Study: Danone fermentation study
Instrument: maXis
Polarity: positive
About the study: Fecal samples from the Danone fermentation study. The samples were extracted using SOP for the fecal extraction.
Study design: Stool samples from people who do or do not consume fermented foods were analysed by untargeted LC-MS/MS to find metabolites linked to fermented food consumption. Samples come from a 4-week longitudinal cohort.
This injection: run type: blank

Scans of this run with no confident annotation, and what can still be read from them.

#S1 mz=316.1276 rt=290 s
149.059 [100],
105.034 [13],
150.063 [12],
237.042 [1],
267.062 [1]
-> Tentative formulas, best first: C16H18N3O4+ (score 0.09, explains 95%).

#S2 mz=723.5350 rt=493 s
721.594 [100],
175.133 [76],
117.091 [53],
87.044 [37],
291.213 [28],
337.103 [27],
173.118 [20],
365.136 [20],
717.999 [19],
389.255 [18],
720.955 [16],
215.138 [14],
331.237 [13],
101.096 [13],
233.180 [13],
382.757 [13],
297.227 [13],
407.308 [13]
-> Fragments with one fitting formula: 117.091 C6H13O2+, 101.096 C6H13O+, 87.044 C4H7O2+.

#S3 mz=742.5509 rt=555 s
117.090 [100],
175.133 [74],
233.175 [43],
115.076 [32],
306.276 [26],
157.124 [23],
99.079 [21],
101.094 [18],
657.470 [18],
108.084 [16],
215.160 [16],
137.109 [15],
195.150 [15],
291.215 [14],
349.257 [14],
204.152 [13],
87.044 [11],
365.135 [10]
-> Fragments with one fitting formula: 115.076 C6H11O2+, 87.044 C4H7O2+.

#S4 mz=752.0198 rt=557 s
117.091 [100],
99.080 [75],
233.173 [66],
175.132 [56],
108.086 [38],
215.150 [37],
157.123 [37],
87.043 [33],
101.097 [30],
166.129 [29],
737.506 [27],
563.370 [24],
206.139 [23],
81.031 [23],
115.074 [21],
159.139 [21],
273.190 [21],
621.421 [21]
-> Fragments with one fitting formula: 157.123 C9H17O2+, 101.097 C6H13O+, 87.043 C4H7O2+.

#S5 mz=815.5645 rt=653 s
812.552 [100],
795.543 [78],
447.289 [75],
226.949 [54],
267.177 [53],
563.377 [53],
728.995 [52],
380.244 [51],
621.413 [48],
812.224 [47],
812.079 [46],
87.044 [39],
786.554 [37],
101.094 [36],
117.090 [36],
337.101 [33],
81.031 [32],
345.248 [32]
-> Fragments with one fitting formula: 87.044 C4H7O2+.

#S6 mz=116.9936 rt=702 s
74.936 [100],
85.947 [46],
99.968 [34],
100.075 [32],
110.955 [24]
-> Reads as inorganic or metal-containing ion.

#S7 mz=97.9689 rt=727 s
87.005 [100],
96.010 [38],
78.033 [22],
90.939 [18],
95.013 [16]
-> No annotation.
